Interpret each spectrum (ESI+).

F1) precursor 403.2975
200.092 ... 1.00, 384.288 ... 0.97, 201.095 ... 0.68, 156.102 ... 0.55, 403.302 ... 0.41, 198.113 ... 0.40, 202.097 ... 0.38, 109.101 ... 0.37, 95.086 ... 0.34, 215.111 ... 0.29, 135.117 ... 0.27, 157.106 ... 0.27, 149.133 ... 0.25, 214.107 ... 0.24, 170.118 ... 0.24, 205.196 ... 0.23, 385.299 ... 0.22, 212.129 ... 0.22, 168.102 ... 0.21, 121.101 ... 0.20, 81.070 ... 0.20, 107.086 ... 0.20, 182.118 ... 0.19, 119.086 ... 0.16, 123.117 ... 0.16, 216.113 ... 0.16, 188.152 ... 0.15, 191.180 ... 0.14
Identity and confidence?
Tentative composition C27H40NaO+. Another ion of the same compound would help confirm this. Some main peaks are unassigned, so the spectrum may be mixed. Eluted at 8.8 min.

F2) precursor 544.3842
277.143 ... 1.00 (C16H21O4+), 221.081 ... 0.72 (C12H13O4+), 177.089 ... 0.50, 133.101 ... 0.43 (C10H13+), 425.289 ... 0.40 (C24H41O6+), 175.075 ... 0.35 (C11H11O2+), 351.217 ... 0.32, 203.071 ... 0.31 (C12H11O3+), 267.086 ... 0.29 (C13H15O6+), 193.086 ... 0.25 (C11H13O3+), 195.065 ... 0.24 (C10H11O4+), 207.099 ... 0.24, 249.149 ... 0.23 (C15H21O3+), 323.149 ... 0.22, 453.285 ... 0.20, 149.096 ... 0.15 (C10H13O+), 147.081 ... 0.15 (C10H11O+), 223.097 ... 0.14 (C12H15O4+), 379.211 ... 0.10, 249.076 ... 0.10 (C13H13O5+), 295.154 ... 0.10 (C16H23O5+), 369.226 ... 0.09, 95.086 ... 0.08 (C7H11+), 239.092 ... 0.08 (C12H15O5+), 278.146 ... 0.08, 544.378 ... 0.08, 111.080 ... 0.07 (C7H11O+), 311.292 ... 0.07
What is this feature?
Tentative composition C29H54NO8+. Eluted at 8.9 min.

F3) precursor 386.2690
386.269 ... 1.00 (C24H36NO3+ (precursor)), 214.107 ... 0.94, 368.258 ... 0.58 (C24H34NO2+ loss of H2O), 170.118 ... 0.47 (C9H16NO2+), 173.133 ... 0.28 (C13H17+), 196.133 ... 0.27 (C11H18NO2+), 191.180 ... 0.16 (C14H23+), 175.148 ... 0.11 (C13H19+), 369.262 ... 0.11, 196.097 ... 0.09 (C10H14NO3+), 199.148 ... 0.08 (C15H19+), 189.164 ... 0.07 (C14H21+), 95.086 ... 0.07 (C7H11+), 182.118 ... 0.06 (C10H16NO2+), 215.111 ... 0.06, 119.086 ... 0.05 (C9H11+), 358.274 ... 0.05 (C23H36NO2+ loss of CO), 311.188 ... 0.05, 147.117 ... 0.04 (C11H15+), 135.117 ... 0.04 (C10H15+), 217.159 ... 0.04 (C15H21O+), 171.121 ... 0.03, 121.101 ... 0.03
Annotation?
C24H36NO3+; most likely C24H35NO3 as [M+H]+. No structure assigned. Eluted at 8.8 min.

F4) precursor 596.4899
396.383 ... 1.00 (C25H50NO2+), 596.489 ... 0.65 (C35H66NO6+ (precursor)), 339.326 ... 0.41 (C22H43O2+), 123.117 ... 0.38 (C9H15+), 102.091 ... 0.27 (C5H12NO+), 397.387 ... 0.14, 81.070 ... 0.13 (C6H9+), 84.081 ... 0.06 (C5H10N+), 340.329 ... 0.05, 422.399 ... 0.04 (C27H52NO2+), 95.086 ... 0.04, 62.060 ... 0.04
Best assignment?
C35H66NO6+; most likely C35H65NO6 as [M+H]+. No structure assigned. Likely class: Fatty Acyls. Eluted at 8.8 min.
Chance of each structure for C35H65NO6 [M+H]+: 15% CCCCCCCCCCCCCCCCCCCC(=O)OCCN1C(C)(C)CC(OC(=O)CCC(=O)O)CC1(C)C (in silico); 85% none of these

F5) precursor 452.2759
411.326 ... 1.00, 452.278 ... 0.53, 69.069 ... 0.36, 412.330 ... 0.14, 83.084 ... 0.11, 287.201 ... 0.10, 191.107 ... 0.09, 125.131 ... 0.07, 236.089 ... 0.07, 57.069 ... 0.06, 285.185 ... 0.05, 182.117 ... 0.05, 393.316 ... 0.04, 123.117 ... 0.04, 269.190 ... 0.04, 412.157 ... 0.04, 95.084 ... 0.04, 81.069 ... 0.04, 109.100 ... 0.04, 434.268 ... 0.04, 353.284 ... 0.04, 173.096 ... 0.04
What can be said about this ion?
Tentative composition C26H39NNaO4+. Another ion of the same compound would help confirm this. Some main peaks are unassigned, so the spectrum may be mixed. Eluted at 8.9 min.

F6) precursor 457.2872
401.224 ... 1.00 (C24H34O3P+ loss of C4H8), 345.161 ... 0.36 (C20H26O3P+), 457.282 ... 0.19 (C28H42O3P+ (precursor)), 402.227 ... 0.16, 289.099 ... 0.11 (C16H18O3P+), 346.165 ... 0.05, 161.133 ... 0.05 (C12H17+), 415.320 ... 0.03
What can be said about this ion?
Tentative composition C28H42O3P+. A better scan would help confirm this. Eluted at 8.8 min.
Chance of each structure for C28H41O3P [M+H]+: 17% CC(C)(C)c1cc(C(C)(C)C)c2op(O)oc3c(C(C)(C)C)cc(C(C)(C)C)cc3c2c1; 83% none of these

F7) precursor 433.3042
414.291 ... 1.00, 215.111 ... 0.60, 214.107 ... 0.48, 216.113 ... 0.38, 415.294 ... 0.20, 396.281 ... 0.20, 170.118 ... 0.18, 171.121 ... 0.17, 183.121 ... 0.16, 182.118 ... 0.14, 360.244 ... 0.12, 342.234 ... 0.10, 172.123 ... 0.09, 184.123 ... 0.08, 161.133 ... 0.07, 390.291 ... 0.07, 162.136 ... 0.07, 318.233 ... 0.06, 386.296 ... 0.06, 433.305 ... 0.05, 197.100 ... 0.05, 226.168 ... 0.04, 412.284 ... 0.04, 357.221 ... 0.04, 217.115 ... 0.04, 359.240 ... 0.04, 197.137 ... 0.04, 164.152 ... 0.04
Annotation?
Fragments with one fitting formula: 170.118 C9H16NO2+, 161.133 C12H17+. No confident formula. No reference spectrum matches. Eluted at 8.8 min.

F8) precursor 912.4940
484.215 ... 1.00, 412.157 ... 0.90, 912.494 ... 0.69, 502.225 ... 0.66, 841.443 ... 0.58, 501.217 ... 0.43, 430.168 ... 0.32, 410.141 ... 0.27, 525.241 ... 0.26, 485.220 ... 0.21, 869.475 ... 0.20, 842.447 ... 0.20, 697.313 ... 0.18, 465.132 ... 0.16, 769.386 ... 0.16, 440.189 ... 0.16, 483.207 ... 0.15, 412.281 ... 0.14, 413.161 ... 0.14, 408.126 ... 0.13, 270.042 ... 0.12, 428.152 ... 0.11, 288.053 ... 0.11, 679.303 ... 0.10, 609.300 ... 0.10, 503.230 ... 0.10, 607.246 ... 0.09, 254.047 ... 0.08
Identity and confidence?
No confident formula. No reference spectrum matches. Eluted at 8.7 min.

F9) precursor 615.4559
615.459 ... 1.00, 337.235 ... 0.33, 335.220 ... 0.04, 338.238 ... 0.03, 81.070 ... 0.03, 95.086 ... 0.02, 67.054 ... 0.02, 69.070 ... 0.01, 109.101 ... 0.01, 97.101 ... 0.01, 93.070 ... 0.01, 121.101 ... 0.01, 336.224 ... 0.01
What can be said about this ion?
Fragments with one fitting formula: 95.086 C7H11+, 81.070 C6H9+, 67.054 C5H7+. No confident formula. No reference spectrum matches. Eluted at 8.9 min.

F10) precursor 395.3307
182.118 ... 1.00, 69.070 ... 0.61 (C5H9+), 213.164 ... 0.27 (C16H21+), 183.121 ... 0.24, 225.164 ... 0.19 (C17H21+), 395.330 ... 0.19 (C28H43O+ (precursor)), 83.086 ... 0.19 (C6H11+), 143.086 ... 0.16 (C11H11+), 57.070 ... 0.15 (C4H9+), 170.118 ... 0.12, 214.167 ... 0.11, 226.167 ... 0.09, 199.148 ... 0.09 (C15H19+), 125.133 ... 0.09 (C9H17+), 251.179 ... 0.08 (C19H23+), 95.086 ... 0.08 (C7H11+), 81.070 ... 0.07 (C6H9+), 377.320 ... 0.07 (C28H41+ loss of H2O), 269.189 ... 0.07, 211.148 ... 0.06 (C16H19+), 157.101 ... 0.05 (C12H13+), 171.118 ... 0.05, 185.133 ... 0.05 (C14H17+), 311.238 ... 0.05 (C22H31O+ loss of C6H12), 155.086 ... 0.05 (C12H11+), 109.101 ... 0.05 (C8H13+), 196.134 ... 0.05, 253.195 ... 0.05 (C19H25+)
What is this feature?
The ion is C28H43O+. Eluted at 8.7 min.
Chance of each structure for C28H42O [M+H]+: 31% CC(C)C(C)C=CC(C)C1CC=C2C3=C(CCC21C)C1(C)CCC(O)CC1=CC3; 69% none of these

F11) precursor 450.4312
394.368 ... 1.00 (C25H48NO2+ loss of C4H8), 311.295 ... 0.73 (C20H39O2+), 368.352 ... 0.67 (C23H46NO2+ loss of C6H10), 128.107 ... 0.64 (C7H14NO+), 87.044 ... 0.43 (C4H7O2+), 450.431 ... 0.35 (C29H56NO2+ (precursor)), 409.310 ... 0.17, 395.371 ... 0.16, 102.091 ... 0.15 (C5H12NO+), 369.355 ... 0.12, 312.298 ... 0.09, 69.071 ... 0.07 (C5H9+), 81.070 ... 0.07 (C6H9+), 72.045 ... 0.06 (C3H6NO+), 110.097 ... 0.06 (C7H12N+), 57.071 ... 0.05 (C4H9+), 123.117 ... 0.05 (C9H15+), 71.086 ... 0.05 (C5H11+), 410.314 ... 0.04, 83.086 ... 0.04 (C6H11+), 95.085 ... 0.04, 189.091 ... 0.04, 109.101 ... 0.03, 84.081 ... 0.03
Which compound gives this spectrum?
The ion is C29H56NO2+. A better scan would help confirm this. Eluted at 8.7 min.

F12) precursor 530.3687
253.071 ... 1.00 (C12H13O6+), 181.050 ... 0.72 (C9H9O4+), 309.133 ... 0.46, 207.065 ... 0.44 (C11H11O4+), 163.075 ... 0.44 (C10H11O2+), 263.128 ... 0.43 (C15H19O4+), 209.081 ... 0.35 (C11H13O4+), 179.070 ... 0.34 (C10H11O3+), 235.060 ... 0.27 (C12H11O5+), 439.269 ... 0.23, 225.076 ... 0.21 (C11H13O5+), 281.139 ... 0.20 (C15H21O5+), 161.060 ... 0.16 (C10H9O2+), 181.085 ... 0.11 (C10H13O3+), 383.206 ... 0.11, 337.201 ... 0.10, 235.133 ... 0.10 (C14H19O3+), 153.055 ... 0.08 (C8H9O3+), 386.313 ... 0.08, 411.274 ... 0.07 (C23H39O6+), 191.070 ... 0.07 (C11H11O3+), 189.055 ... 0.07 (C11H9O3+), 254.074 ... 0.06, 327.143 ... 0.06, 135.081 ... 0.06 (C9H11O+), 133.065 ... 0.06 (C9H9O+), 119.086 ... 0.06 (C9H11+), 271.082 ... 0.06 (C12H15O7+)
Which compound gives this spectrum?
C28H52NO8+; most likely C28H48O8 as [M+NH4]+. No structure assigned. Eluted at 8.7 min.

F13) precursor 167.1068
167.107 ... 1.00 (C10H15O2+ (precursor)), 127.039 ... 0.12, 107.086 ... 0.10 (C8H11+ loss of C2H4O2), 140.107 ... 0.10, 121.101 ... 0.09 (C9H13+ loss of CH2O2), 149.096 ... 0.09 (C10H13O+ loss of H2O), 93.070 ... 0.09 (C7H9+ loss of C3H6O2), 125.060 ... 0.08 (C7H9O2+ loss of C3H6), 79.054 ... 0.08 (C6H7+ loss of C4H8O2), 100.112 ... 0.07, 149.060 ... 0.07, 81.070 ... 0.06 (C6H9+ loss of C4H6O2), 97.065 ... 0.05 (C6H9O+ loss of C4H6O), 126.055 ... 0.05, 149.024 ... 0.05, 150.055 ... 0.05, 127.073 ... 0.04, 111.044 ... 0.04 (C6H7O2+ loss of C4H8), 121.065 ... 0.04 (C8H9O+ loss of C2H6O), 107.049 ... 0.03 (C7H7O+ loss of C3H8O), 69.070 ... 0.03 (C5H9+ loss of C5H6O2), 131.086 ... 0.03 (C10H11+ loss of 2 H2O), 85.028 ... 0.03 (C4H5O2+ loss of C6H10), 125.972 ... 0.03, 135.044 ... 0.03, 84.960 ... 0.03, 126.091 ... 0.03, 83.049 ... 0.03 (C5H7O+ loss of C5H8O)
Best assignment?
The ion is C10H15O2+. Eluted at 8.7 min.

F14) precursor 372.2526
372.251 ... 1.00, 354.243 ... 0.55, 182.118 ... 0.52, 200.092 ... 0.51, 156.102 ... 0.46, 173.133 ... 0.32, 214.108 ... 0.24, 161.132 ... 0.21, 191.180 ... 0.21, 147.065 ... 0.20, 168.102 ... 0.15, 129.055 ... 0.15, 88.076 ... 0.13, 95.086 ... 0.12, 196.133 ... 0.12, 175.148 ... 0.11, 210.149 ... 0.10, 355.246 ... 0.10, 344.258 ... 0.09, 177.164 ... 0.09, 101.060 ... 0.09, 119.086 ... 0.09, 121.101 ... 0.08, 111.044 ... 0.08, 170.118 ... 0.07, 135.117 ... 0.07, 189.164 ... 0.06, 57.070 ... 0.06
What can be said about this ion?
Neutral losses: H2O to 354.243, CO to 344.258. Fragments with one fitting formula: 173.133 C13H17+, 170.118 C9H16NO2+, 161.132 C12H17+, 156.102 C8H14NO2+, 147.065 C6H11O4+, 135.117 C10H15+, 129.055 C6H9O3+, 121.101 C9H13+, 119.086 C9H11+, 111.044 C6H7O2+, 101.060 C5H9O2+, 95.086 C7H11+, 88.076 C4H10NO+, 57.070 C4H9+. No confident formula. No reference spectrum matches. Eluted at 8.8 min.

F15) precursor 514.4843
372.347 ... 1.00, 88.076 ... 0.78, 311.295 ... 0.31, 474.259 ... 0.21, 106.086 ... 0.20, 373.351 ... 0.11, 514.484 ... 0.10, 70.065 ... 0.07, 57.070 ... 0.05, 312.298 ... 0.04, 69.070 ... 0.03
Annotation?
Formula candidates: C31H64NO4+, score 0.55. Under C31H64NO4+: fragment formulas: 372.347 C22H46NO3+, 311.295 C20H39O2+, 57.070 C4H9+. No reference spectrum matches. Eluted at 8.8 min.

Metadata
Sample origin: Alternaria
Instrument: Q Exactive
Run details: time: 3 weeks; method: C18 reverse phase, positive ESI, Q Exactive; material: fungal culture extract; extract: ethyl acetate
Project: Chemical and Genetic Fungal Diversity
